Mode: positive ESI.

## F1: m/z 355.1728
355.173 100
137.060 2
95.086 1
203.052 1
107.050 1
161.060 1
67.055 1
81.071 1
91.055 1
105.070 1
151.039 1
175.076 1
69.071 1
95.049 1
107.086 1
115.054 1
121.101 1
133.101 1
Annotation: Tentative composition C16H28NaO7+. (p = 0.77). Collision energy 27.5.
Ranked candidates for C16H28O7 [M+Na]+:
  2,6-Fenchanediol 2-O-b-glucoside, CC1(C)C2CC(O)C(C)(C2)C1OC1OC(CO)C(O)C(O)C1O: 0.18
  CC1(C)OC2(C)CCC1CC2OC1OC(CO)C(O)C(O)C1O: 0.06
  C=CC(C)(O)CCC=C(C)COC1OC(CO)C(O)C(O)C1O: 0.06
  other: 0.70
Fragment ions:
  67.055: C5H7+
  69.071: C5H9+
  81.071: C6H9+
  91.055: C7H7+
  95.049: C6H7O+
  95.086: C7H11+
  105.070: C8H9+
  107.050: C7H7O+
  107.086: C8H11+
  115.054: C9H7+
  121.101: C9H13+
  133.101: C10H13+
  137.060: C8H9O2+
  151.039: C8H7O3+
  161.060: C10H9O2+ loss of C6H19NaO5
  175.076: C11H11O2+ loss of C5H17NaO5
  203.052: C6H12NaO6+ loss of C10H16O
  355.173: precursor

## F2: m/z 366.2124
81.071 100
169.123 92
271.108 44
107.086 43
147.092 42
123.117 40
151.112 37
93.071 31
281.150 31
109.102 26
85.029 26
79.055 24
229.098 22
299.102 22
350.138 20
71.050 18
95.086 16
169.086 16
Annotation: C16H32NO8+; most likely C16H28O8 as [M+NH4]+. No structure assigned. (p = 0.74). Collision energy 27.5.
Fragment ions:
  71.050: C4H7O+
  79.055: C6H7+
  81.071: C6H9+
  85.029: C4H5O2+
  93.071: C7H9+
  95.086: C7H11+
  107.086: C8H11+
  109.102: C8H13+
  123.117: C9H15+
  151.112: C10H15O+
  169.086: C9H13O3+ loss of C7H19NO5
  169.123: C10H17O2+ loss of C6H15NO6

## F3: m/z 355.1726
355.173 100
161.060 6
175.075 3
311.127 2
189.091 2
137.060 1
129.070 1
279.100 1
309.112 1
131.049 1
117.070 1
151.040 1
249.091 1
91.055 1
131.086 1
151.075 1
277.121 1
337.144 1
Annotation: Low-mass fragments fit 137.060 C8H9O2+, 131.086 C10H11+, 129.070 C10H9+, 117.070 C9H9+, 91.055 C7H7+. Formula: undetermined. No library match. Collision energy 27.5.

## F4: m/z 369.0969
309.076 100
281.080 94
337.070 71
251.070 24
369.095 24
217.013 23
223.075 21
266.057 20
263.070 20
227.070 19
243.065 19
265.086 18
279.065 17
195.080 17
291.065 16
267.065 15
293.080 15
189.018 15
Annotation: C20H17O7+; most likely C20H16O7 as [M+H]+. No structure assigned. (p = 0.82). Collision energy 27.5.
Fragment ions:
  195.080: C14H11O+ loss of C6H6O6
  223.075: C15H11O2+ loss of C5H6O5
  227.070: C14H11O3+ loss of C6H6O4
  243.065: C14H11O4+ loss of C6H6O3
  251.070: C16H11O3+ loss of C4H6O4
  263.070: C17H11O3+ loss of C3H6O4
  265.086: C17H13O3+ loss of C3H4O4
  266.057: C16H10O4+•
  267.065: C16H11O4+ loss of C4H6O3
  279.065: C17H11O4+ loss of C3H6O3
  291.065: C18H11O4+ loss of C2H6O3
  309.076: C18H13O5+ loss of C2H4O2
  337.070: C19H13O6+ loss of CH4O
  369.095: precursor

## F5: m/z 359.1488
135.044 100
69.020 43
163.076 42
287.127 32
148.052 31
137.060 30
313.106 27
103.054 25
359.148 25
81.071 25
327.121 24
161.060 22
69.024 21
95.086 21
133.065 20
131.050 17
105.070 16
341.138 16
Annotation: C20H23O6+; most likely C20H22O6 as [M+H]+. No structure assigned. (p = 0.84). Collision energy 27.5.
Ranked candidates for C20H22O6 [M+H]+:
  COC(Cc1ccc2c(c1)OCO2)C(Cc1ccc2c(c1)OCO2)OC: 0.05
  Saucerneol i, CC(C(O)c1ccc2c(c1)OCO2)C(C)C(O)c1ccc2c(c1)OCO2: 0.04
  COC(CCC(OC)c1ccc2c(c1)OCO2)c1ccc2c(c1)OCO2: 0.03
  other: 0.88
Fragment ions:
  81.071: C6H9+
  95.086: C7H11+
  103.054: C8H7+
  105.070: C8H9+
  131.050: C9H7O+
  133.065: C9H9O+
  135.044: C8H7O2+
  137.060: C8H9O2+
  148.052: C9H8O2+•
  161.060: C10H9O2+ loss of C10H14O4
  163.076: C10H11O2+ loss of C10H12O4
  287.127: C17H19O4+ loss of C3H4O2
  341.138: C20H21O5+ loss of H2O
  359.148: precursor

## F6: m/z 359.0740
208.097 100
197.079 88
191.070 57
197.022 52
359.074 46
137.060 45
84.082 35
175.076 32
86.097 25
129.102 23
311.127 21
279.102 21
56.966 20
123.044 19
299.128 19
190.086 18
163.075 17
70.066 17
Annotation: Mass differences fit C6H10O5 to 197.022. Low-mass fragments fit 129.102 C6H13N2O+, 123.044 C7H7O2+. Formula: undetermined. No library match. Collision energy 27.5.

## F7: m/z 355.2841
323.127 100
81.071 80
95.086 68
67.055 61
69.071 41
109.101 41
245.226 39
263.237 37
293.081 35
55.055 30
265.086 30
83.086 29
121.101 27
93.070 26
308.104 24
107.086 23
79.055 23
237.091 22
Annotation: Composition C21H39O4+; not identified further. (p = 1.00). Collision energy 27.5.
Fragment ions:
  55.055: C4H7+
  67.055: C5H7+
  69.071: C5H9+
  79.055: C6H7+
  81.071: C6H9+
  83.086: C6H11+
  93.070: C7H9+
  95.086: C7H11+
  107.086: C8H11+
  109.101: C8H13+
  121.101: C9H13+
  245.226: C18H29+ loss of C3H10O4
  263.237: C18H31O+ loss of C3H8O3

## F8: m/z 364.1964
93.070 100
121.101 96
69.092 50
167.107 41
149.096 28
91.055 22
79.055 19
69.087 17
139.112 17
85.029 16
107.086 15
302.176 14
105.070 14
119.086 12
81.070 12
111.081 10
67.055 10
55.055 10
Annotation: Tentatively CC(=CCO)CCC=C(C)C(=O)OC1OC(CO)C(O)C(O)C1O or a related isomer (C16H26O8, [M+NH4]+). Class: Prenol lipids. (p = 0.56). Collision energy 27.5.
Fragment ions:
  55.055: C4H7+
  67.055: C5H7+
  79.055: C6H7+
  81.070: C6H9+
  85.029: C4H5O2+
  91.055: C7H7+
  93.070: C7H9+
  105.070: C8H9+
  107.086: C8H11+
  111.081: C7H11O+
  119.086: C9H11+
  121.101: C9H13+
  139.112: C9H15O+
  149.096: C10H13O+
  167.107: C10H15O2+ loss of C6H15NO6

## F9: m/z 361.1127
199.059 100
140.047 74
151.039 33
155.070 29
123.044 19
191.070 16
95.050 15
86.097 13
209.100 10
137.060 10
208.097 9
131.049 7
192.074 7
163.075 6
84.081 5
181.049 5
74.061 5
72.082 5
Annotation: Low-mass fragments fit 155.070 C8H11O3+, 123.044 C7H7O2+, 74.061 C3H8NO+. Formula: undetermined. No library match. Collision energy 27.5.

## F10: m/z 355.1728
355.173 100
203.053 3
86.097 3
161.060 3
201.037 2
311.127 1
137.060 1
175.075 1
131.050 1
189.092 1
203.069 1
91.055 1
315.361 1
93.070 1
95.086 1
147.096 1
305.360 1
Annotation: Low-mass fragments fit 137.060 C8H9O2+, 95.086 C7H11+, 93.070 C7H9+, 86.097 C5H12N+. Formula: undetermined. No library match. Collision energy 27.5.

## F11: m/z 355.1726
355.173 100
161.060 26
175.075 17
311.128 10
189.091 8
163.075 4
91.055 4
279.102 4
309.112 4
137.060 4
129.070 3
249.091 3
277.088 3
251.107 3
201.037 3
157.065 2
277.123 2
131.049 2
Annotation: Low-mass fragments fit 129.070 C10H9+, 91.055 C7H7+. Formula: undetermined. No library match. Collision energy 27.5.

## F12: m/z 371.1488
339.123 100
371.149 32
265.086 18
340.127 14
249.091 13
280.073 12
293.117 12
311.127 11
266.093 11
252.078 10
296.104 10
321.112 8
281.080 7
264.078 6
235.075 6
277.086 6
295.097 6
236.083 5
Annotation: C21H23O6+; most likely C21H22O6 as [M+H]+. No structure assigned. (p = 0.80). Collision energy 27.5.
Fragment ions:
  235.075: C16H11O2+ loss of C5H12O4
  249.091: C17H13O2+ loss of C4H10O4
  252.078: C16H12O3+•
  265.086: C17H13O3+ loss of C4H10O3
  277.086: C18H13O3+ loss of C3H10O3
  280.073: C17H12O4+•
  281.080: C17H13O4+ loss of C4H10O2
  295.097: C18H15O4+ loss of C3H8O2
  311.127: C19H19O4+ loss of C2H4O2
  321.112: C20H17O4+ loss of CH6O2
  339.123: C20H19O5+ loss of CH4O
  371.149: precursor

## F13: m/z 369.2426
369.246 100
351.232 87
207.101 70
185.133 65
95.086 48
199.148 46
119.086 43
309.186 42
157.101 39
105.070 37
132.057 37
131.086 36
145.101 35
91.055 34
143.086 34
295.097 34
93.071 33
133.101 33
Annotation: Mass differences fit H2O to 351.232. Low-mass fragments fit 157.101 C12H13+, 145.101 C11H13+, 143.086 C11H11+, 133.101 C10H13+, 131.086 C10H11+, 119.086 C9H11+, 105.070 C8H9+, 95.086 C7H11+. Formula: undetermined. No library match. Collision energy 27.5.

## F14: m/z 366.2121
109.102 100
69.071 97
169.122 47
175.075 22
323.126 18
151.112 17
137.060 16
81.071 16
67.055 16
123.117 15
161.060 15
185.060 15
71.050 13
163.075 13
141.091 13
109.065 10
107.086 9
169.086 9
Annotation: Tentative composition C16H32NO8+. (p = 0.63). Collision energy 27.5.
Ranked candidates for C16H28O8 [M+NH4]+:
  Foeniculoside V, CC12CCC(O)(CC1OC1OC(CO)C(O)C(O)C1O)C(C)(C)O2: 0.14
  Foeniculoside IX, CC1(C)OC2(C)CC(O)C1CC2OC1OC(CO)C(O)C(O)C1O: 0.10
  Foeniculoside VIII, CC1(C)OC2(C)C(O)CC1CC2OC1OC(CO)C(O)C(O)C1O: 0.06
  Foeniculoside VII, CC12CCC(OC3OC(CO)C(O)C(O)C3O)(CC1O)C(C)(C)O2: 0.06
  other: 0.64
Fragment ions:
  67.055: C5H7+
  69.071: C5H9+
  71.050: C4H7O+
  81.071: C6H9+
  107.086: C8H11+
  109.065: C7H9O+
  109.102: C8H13+
  123.117: C9H15+
  137.060: C8H9O2+
  141.091: C8H13O2+
  151.112: C10H15O+
  161.060: C10H9O2+
  163.075: C10H11O2+
  169.086: C9H13O3+ loss of C7H19NO5
  169.122: C10H17O2+ loss of C6H15NO6
  175.075: C11H11O2+ loss of C5H21NO6
  185.060: C12H9O2+ loss of C4H23NO6

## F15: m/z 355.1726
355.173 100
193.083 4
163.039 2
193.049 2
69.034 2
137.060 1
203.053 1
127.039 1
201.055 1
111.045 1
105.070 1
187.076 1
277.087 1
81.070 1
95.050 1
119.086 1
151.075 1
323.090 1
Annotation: Tentative composition C16H28NaO7+. (p = 0.64). Collision energy 27.5.
Fragment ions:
  69.034: C4H5O+
  81.070: C6H9+
  95.050: C6H7O+
  105.070: C8H9+
  111.045: C6H7O2+
  119.086: C9H11+
  127.039: C6H7O3+
  137.060: C8H9O2+
  151.075: C9H11O2+
  163.039: C9H7O3+ loss of C7H21NaO4
  187.076: C12H11O2+ loss of C4H17NaO5
  193.049: C10H9O4+ loss of C6H19NaO3
  193.083: C9H14NaO3+ loss of C7H14O4
  203.053: C6H12NaO6+ loss of C10H16O
  355.173: precursor

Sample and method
Study organism: Schisandra chinensis
Instrument: Q Exactive
Study: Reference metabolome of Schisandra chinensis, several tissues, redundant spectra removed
